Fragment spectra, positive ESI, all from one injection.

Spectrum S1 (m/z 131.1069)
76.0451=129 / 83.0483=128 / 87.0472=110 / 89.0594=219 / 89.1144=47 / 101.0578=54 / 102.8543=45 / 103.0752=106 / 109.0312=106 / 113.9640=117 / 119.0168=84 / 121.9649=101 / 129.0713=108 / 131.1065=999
Ion C7H15O2+, likely [M+H]+ of C7H14O2; structure open. tR 265 s.

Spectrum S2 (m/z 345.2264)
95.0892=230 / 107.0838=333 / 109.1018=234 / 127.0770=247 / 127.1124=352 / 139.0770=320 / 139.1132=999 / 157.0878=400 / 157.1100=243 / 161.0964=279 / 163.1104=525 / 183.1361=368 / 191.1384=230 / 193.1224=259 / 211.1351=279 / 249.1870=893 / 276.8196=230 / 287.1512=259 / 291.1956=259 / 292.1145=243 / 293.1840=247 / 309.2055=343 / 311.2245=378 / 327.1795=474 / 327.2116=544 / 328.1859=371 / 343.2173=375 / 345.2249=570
Best ion formula, uncertain: C18H33O6+. This scan alone may not settle the call. tR 254 s.

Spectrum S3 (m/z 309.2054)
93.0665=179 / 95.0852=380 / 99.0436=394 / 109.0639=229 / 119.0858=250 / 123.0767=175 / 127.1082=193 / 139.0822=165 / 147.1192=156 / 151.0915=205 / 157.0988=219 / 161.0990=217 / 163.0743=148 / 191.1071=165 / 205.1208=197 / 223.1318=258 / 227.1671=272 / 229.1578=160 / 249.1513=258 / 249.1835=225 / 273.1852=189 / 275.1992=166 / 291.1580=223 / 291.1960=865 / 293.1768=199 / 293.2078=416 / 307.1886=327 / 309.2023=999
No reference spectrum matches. No confident formula. Neutral losses: 2 H2O to 273.1852, C2H4O2 to 249.1835. Fragments with one fitting formula: 119.0858 C9H11+, 95.0852 C7H11+. tR 263 s.

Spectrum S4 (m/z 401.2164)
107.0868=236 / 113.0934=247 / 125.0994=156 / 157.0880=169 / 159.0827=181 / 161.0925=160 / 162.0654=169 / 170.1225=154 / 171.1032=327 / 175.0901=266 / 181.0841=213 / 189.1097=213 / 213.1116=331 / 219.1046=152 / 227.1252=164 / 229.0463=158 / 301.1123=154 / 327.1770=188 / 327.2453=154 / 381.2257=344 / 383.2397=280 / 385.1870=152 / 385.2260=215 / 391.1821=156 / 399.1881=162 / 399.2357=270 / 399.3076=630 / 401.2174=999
Best ion formula, uncertain: C20H33O8+. This scan alone may not settle the call. Some main peaks are unassigned, so the spectrum may be mixed. tR 261 s.

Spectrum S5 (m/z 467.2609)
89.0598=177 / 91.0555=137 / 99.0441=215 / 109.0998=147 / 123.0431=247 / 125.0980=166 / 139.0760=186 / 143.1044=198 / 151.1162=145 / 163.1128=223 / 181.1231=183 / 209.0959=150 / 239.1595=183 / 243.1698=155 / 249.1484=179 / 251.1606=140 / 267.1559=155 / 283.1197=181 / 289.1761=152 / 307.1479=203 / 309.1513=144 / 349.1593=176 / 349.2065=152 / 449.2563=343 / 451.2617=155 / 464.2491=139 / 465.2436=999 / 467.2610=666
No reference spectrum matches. No confident formula. Fragments with one fitting formula: 163.1128 C11H15O+, 89.0598 C4H9O2+. Possible markers: 89.0598 (polyethylene glycol unit). tR 255 s.

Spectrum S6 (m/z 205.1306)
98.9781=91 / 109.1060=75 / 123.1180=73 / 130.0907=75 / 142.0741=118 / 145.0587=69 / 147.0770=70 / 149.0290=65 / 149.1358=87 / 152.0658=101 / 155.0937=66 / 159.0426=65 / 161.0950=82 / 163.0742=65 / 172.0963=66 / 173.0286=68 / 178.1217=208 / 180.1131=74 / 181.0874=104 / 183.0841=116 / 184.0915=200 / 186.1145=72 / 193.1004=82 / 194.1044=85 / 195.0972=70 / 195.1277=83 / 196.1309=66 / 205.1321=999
Best ion formula, uncertain: C10H18N2NaO+. Another ion of the same compound would help confirm this. tR 252 s.

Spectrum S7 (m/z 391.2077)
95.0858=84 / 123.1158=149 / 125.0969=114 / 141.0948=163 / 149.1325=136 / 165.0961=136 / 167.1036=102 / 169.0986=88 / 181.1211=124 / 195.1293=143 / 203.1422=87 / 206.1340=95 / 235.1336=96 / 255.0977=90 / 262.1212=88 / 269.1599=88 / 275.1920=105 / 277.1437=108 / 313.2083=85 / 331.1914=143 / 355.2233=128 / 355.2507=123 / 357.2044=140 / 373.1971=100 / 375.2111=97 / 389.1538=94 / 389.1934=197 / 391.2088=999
Best ion formula, uncertain: C20H32NaO6+. This scan alone may not settle the call. tR 265 s.

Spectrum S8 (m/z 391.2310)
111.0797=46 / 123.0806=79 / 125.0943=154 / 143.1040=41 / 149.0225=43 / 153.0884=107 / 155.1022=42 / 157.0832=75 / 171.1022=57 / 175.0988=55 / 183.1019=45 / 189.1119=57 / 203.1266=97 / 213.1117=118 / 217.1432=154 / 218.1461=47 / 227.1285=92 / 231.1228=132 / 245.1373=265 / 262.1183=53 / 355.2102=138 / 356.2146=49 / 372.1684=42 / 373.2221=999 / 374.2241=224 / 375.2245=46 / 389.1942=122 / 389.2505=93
Best ion formula, uncertain: C19H35O8+. tR 253 s.
Annotated peaks: m/z 111.0797 C7H11O+ | m/z 123.0806 C8H11O+ | m/z 149.0225 C8H5O3+ | m/z 171.1022 C9H15O3+ | m/z 183.1019 C10H15O3+ | m/z 189.1119 C9H17O4+ | m/z 203.1266 C10H19O4+ | m/z 213.1117 C11H17O4+ | m/z 217.1432 C11H21O4+ | m/z 227.1285 C12H19O4+ | m/z 231.1228 C11H19O5+ | m/z 245.1373 C12H21O5+ | m/z 355.2102 C19H31O6+ (loss of 2 H2O) | m/z 373.2221 C19H33O7+ (loss of H2O)

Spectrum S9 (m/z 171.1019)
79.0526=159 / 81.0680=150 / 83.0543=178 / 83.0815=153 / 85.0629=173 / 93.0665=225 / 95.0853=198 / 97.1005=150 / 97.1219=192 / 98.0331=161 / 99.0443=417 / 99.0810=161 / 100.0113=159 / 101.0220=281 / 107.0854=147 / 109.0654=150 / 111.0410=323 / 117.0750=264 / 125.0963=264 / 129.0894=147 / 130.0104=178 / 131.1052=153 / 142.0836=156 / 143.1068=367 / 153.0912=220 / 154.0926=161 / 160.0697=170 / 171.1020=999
The ion is C9H15O3+. tR 253 s.

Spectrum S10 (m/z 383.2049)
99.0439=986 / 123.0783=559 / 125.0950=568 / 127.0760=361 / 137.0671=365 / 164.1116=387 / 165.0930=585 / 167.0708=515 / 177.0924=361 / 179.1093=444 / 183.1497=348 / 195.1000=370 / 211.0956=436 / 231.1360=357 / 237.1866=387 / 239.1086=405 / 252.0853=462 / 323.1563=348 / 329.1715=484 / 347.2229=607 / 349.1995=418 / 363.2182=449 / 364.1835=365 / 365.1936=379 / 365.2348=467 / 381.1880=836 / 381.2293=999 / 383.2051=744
Best ion formula, uncertain: C18H32NaO7+. The call may need more than this one scan. tR 252 s.

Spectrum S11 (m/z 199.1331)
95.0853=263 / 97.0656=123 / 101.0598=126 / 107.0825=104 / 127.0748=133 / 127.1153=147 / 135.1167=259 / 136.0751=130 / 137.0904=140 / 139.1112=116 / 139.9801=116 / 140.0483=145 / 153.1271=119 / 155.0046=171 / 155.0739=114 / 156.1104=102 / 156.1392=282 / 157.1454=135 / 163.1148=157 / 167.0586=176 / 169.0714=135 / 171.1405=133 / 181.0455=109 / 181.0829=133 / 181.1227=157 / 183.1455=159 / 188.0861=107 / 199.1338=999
The ion is C11H19O3+. tR 251 s.

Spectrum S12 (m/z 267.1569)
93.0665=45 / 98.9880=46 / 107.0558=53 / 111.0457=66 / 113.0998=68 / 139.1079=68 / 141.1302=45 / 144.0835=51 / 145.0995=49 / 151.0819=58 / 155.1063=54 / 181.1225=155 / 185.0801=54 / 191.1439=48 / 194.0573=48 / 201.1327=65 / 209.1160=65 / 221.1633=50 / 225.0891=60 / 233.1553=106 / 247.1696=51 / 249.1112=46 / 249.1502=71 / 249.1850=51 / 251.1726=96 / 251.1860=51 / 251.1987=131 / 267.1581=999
Best ion formula, uncertain: C13H24NaO4+. This scan alone may not settle the call. tR 260 s.

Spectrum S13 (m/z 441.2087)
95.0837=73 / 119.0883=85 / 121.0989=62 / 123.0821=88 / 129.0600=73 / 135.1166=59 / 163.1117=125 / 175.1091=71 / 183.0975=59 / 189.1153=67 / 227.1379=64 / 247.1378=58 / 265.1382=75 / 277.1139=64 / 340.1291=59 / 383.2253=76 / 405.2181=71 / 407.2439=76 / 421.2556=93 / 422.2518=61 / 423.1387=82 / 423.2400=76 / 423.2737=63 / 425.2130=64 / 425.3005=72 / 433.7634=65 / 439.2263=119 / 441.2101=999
Best ion formula, uncertain: C20H34NaO9+. Another ion of the same compound would help confirm this. tR 266 s.

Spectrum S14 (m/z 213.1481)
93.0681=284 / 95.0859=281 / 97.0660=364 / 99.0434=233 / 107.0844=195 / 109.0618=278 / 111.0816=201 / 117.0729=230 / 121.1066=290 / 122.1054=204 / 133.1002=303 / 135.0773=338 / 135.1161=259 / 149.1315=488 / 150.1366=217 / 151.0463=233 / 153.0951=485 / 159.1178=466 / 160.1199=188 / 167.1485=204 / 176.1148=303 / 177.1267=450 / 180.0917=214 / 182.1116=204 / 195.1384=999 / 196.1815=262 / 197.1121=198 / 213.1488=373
The ion is C12H21O3+. Some main peaks are unassigned, so the spectrum may be mixed. tR 267 s.

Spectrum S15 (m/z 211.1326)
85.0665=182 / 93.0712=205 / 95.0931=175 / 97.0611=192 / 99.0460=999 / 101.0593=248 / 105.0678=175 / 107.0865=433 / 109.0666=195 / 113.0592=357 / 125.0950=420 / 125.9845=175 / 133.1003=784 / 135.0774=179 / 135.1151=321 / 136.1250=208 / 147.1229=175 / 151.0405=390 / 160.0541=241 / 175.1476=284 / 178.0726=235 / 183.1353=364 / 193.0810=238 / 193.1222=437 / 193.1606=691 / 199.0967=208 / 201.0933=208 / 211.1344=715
The ion is C12H19O3+. Some main peaks are unassigned, so the spectrum may be mixed. tR 255 s.

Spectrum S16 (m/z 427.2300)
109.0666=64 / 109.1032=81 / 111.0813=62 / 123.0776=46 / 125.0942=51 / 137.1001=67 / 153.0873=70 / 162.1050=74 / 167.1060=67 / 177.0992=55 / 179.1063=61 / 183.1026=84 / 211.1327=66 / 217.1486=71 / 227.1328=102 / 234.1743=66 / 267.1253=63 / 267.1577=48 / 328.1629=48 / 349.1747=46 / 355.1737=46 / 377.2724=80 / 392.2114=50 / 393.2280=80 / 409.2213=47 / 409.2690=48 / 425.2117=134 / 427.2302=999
The ion is C20H36NaO8+. Another ion of the same compound would help confirm this. tR 266 s.

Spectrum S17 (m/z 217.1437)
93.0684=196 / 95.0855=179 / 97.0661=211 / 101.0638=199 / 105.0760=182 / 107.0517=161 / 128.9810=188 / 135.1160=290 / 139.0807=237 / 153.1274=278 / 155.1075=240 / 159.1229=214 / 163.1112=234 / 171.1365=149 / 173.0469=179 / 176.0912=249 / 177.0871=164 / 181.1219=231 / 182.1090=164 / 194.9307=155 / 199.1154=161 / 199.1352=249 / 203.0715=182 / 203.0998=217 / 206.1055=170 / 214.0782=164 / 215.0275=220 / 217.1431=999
Ion C11H21O4+, likely [M+H]+ of C11H20O4; structure open. tR 253 s.

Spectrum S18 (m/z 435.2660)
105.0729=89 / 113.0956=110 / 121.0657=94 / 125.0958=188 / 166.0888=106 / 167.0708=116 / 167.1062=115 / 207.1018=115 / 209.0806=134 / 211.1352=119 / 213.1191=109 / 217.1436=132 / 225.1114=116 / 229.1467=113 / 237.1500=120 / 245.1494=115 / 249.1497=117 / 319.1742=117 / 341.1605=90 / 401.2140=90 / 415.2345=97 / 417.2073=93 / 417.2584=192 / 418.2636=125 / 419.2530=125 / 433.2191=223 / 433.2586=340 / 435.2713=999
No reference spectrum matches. No confident formula. Fragments with one fitting formula: 121.0657 C8H9O+. tR 258 s.

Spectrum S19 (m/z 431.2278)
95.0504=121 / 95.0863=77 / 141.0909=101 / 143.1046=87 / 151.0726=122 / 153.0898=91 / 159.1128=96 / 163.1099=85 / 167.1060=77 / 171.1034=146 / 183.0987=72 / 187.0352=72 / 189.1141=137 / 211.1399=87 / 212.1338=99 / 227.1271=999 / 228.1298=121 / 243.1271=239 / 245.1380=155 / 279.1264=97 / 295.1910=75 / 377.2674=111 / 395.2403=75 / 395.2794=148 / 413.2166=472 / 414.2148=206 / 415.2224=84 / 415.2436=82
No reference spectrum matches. No confident formula. Neutral losses: H2O to 413.2166. Fragments with one fitting formula: 95.0863 C7H11+. tR 264 s.

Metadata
Listed for the study as a whole: Homo sapiens, environmental samples
Mass spectrometer: maXis
Preparation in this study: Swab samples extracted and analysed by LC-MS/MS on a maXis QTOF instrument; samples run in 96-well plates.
This injection: material: house wall surface
Project: Amazon skin and environmental samples
